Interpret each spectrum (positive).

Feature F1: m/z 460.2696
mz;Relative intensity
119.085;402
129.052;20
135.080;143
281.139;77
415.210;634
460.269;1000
Best ion formula, uncertain: C26H38NO6+. tR 0.7 min.
Peak assignments: 119.085 = C9H11+; 135.080 = C9H11O+; 281.139 = C15H21O5+; 415.210 = C24H31O6+ (C2H7N lost); 460.269 = precursor

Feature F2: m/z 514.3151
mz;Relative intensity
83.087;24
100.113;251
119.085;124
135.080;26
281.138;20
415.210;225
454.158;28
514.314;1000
By mass alone: 119.085 C9H11+, 100.113 C6H14N+, 83.087 C6H11+. Formula candidates: C30H44NO6+ 0.46. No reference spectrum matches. tR 0.8 min.

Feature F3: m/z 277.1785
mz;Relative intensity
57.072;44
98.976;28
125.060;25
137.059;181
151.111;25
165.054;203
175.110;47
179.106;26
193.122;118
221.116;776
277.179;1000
Best ion formula, uncertain: C17H25O3+. tR 0.9 min.
Peak assignments: 137.059 = C8H9O2+; 165.054 = C9H9O3+; 193.122 = C12H17O2+ (C5H8O lost); 221.116 = C13H17O3+ (C4H8 lost); 277.179 = precursor

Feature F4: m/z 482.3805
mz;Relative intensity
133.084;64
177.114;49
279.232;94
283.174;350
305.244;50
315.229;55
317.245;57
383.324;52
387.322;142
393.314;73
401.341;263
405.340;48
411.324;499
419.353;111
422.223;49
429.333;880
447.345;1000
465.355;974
Ion C28H52NO5+, likely [M+NH4]+ of C28H48O5; structure open. tR 0.9 min.
Peak assignments: 279.232 = C18H31O2+; 393.314 = C28H41O+ (H11NO4 lost); 401.341 = C27H45O2+ (CH7NO3 lost); 411.324 = C28H43O2+ (H9NO3 lost); 419.353 = C27H47O3+ (CH5NO2 lost); 447.345 = C28H47O4+ (H2O + NH3 lost); 465.355 = C28H49O5+ (NH3 lost)

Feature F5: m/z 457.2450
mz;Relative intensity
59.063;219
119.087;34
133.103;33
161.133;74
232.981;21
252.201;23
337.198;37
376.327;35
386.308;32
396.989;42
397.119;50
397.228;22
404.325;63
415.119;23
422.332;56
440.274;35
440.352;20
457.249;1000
By mass alone: 161.133 C12H17+, 119.087 C9H11+. No formula scored well. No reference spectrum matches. tR 1.0 min.

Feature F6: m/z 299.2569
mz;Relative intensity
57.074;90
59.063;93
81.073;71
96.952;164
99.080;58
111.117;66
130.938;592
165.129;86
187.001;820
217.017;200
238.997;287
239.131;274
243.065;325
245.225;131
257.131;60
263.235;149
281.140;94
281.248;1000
Ion C18H35O3+, likely [M+H]+ of C18H34O3; structure open. tR 1.0 min.

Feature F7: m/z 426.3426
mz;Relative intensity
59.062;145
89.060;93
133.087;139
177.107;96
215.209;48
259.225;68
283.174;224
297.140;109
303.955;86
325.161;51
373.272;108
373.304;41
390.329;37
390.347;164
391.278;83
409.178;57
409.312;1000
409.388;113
By mass alone: 89.060 C4H9O2+, 59.062 C2H7N2+. No formula scored well. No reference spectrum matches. tR 1.0 min.

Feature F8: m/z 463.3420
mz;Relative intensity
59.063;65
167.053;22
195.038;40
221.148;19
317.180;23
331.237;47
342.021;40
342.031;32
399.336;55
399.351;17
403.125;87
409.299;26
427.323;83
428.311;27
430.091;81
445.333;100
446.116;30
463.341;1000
Mass differences fit H2O to 445.333, 2 H2O to 427.323. No formula scored well. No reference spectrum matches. tR 1.0 min.

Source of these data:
Organism: Homo sapiens
Material: fasted plasma
Method: positive mode QTOF
Clinical group: healthy control
Title: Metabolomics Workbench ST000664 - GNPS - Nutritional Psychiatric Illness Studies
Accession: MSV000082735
